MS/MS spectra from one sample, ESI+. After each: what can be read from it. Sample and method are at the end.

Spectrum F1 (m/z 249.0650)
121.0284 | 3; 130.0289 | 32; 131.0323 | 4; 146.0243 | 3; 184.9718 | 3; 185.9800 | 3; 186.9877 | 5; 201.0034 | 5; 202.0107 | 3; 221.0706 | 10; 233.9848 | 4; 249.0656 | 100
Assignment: Tentatively Tryptanthrin, O=C1c2ccccc2-n2c1nc1ccccc1c2=O or a related isomer (C15H8N2O2, [M+H]+). This scan alone may not settle the call. (p = 0.63). Retention 474 s.
Chance of each structure for C15H8N2O2 [M+H]+: Tryptanthrin, O=C1c2ccccc2-n2c1nc1ccccc1c2=O, p=0.42; Isoindolo[1,2-b]quinazoline-10,12-dione, O=C1c2ccccc2-c2nc3ccccc3c(=O)n21, p=0.12; none of these, p=0.46
Annotated peaks: m/z 121.0284 C7H5O2+ loss of C8H4N2; m/z 221.0706 C14H9N2O+ loss of CO; m/z 249.0656 C15H9N2O2+ (precursor)

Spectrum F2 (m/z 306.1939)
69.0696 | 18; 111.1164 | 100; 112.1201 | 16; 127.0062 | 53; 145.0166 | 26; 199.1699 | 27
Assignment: Low-mass fragments fit 111.1164 C8H15+, 69.0696 C5H9+. Retention 795 s.

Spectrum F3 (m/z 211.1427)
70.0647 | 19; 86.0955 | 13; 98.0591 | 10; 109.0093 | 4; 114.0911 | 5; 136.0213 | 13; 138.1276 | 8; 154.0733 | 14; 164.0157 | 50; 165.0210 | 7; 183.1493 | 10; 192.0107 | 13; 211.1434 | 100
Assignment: Ion formula C11H19N2O2+; adduct and structure open. Retention 124 s.

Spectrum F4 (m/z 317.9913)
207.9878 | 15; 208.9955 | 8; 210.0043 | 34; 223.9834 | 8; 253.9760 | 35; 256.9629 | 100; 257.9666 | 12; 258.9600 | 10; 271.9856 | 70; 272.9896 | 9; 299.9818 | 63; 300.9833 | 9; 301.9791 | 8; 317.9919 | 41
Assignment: Reads as inorganic or metal-containing ion. (p = 0.80). Retention 293 s.

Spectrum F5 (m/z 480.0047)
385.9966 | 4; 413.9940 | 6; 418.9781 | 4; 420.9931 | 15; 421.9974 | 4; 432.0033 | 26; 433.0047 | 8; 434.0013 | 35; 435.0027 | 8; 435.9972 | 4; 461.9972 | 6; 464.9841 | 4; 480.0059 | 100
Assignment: Reads as metal adduct ion. (p = 0.61). Retention 598 s.

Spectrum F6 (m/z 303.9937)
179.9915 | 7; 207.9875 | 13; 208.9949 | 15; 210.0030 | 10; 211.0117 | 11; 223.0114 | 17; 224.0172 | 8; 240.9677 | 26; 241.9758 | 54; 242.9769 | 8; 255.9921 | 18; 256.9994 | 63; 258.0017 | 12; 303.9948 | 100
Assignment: Candidate ion formulas, none certain: C10H10NO6S2+ (score 0.86, explains 100%). The first would be C10H9NO6S2 as [M+H]+. Losses from the precursor: CH4S to 255.9921. Retention 653 s.

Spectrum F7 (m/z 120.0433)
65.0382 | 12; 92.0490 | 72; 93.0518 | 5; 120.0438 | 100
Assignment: Likely 2-Aminobenzoic acid, Nc1ccccc1C(=O)O (C7H7NO2, [M+H-H2O]+). (p = 0.74). Retention 125 s.
Chance of each structure for C7H7NO2 [M+H-H2O]+: 2-Aminobenzoic acid, Nc1ccccc1C(=O)O, p=0.74; none of these, p=0.26
Annotated peaks: m/z 65.0382 C5H5+ loss of C2HNO; m/z 92.0490 C6H6N+ loss of CO; m/z 120.0438 C7H6NO+ (precursor)

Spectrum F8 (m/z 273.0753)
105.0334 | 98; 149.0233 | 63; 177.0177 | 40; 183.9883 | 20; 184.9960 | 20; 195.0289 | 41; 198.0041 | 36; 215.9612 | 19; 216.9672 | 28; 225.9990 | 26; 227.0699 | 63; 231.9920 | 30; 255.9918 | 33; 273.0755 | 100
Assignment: Likely formula C15H12O5 ([M+H]+, ion C15H13O5+). Retention 420 s.

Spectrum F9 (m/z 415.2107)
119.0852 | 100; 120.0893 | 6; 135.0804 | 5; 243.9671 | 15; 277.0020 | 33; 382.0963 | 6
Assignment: Ion formula probably C24H31O6+. (p = 0.87). Retention 580 s.
Chance of each structure for C24H30O6 [M+H]+: Austinoneol, C=C1C2(C)CC3=C(C)C4(C=CC(=O)OC4(C)C)CCC3(C)C1(C(=O)OC)C(=O)C2O, p=0.17; CCc1ccc(C2OC3COC(c4ccc(CC)cc4)OC3C(C(O)CO)O2)cc1, p=0.04; none of these, p=0.79
Annotated peaks: m/z 119.0852 C9H11+; m/z 135.0804 C9H11O+

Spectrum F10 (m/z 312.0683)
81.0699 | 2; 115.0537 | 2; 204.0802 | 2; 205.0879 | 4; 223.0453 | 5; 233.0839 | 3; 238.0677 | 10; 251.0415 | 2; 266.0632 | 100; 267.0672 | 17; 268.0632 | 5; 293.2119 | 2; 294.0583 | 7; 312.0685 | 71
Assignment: Losses from the precursor: CH2O2 to 266.0632, C2H2O3 to 238.0677. Retention 481 s.

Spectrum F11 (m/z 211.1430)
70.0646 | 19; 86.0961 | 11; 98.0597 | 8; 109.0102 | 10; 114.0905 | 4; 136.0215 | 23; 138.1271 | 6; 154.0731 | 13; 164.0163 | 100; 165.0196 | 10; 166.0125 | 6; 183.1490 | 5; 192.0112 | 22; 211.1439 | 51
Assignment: Ion formula C11H19N2O2+; adduct and structure open. Some main peaks are unassigned, so the spectrum may be mixed. Retention 169 s.

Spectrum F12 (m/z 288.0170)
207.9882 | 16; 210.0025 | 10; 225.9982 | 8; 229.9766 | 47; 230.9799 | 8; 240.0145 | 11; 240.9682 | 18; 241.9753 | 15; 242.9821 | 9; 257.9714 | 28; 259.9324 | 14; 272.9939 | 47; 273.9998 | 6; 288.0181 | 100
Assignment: Reads as metal adduct ion. (p = 0.58). Retention 584 s.

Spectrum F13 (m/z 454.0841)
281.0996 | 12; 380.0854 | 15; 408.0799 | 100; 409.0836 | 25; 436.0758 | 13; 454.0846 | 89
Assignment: Losses from the precursor: H2O to 436.0758, CH2O2 to 408.0799, C2H2O3 to 380.0854. Retention 607 s.

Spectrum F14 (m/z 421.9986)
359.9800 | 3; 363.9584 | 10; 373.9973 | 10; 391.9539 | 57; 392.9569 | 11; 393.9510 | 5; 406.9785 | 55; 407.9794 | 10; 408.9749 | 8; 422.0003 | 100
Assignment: Reads as inorganic or metal-containing ion. (p = 0.80). Retention 649 s.

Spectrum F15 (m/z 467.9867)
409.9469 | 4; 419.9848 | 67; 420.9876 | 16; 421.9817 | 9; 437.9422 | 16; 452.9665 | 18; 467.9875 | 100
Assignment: Reads as inorganic or metal-containing ion. (p = 0.80). Retention 766 s.

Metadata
Species: Burkholderia cenocepacia
Acquired on: impact II
Method: positive mode, impact II
Genotype: wild type
Strain: J2315
Medium: M9 minimal medium
Extract: ethyl acetate
Data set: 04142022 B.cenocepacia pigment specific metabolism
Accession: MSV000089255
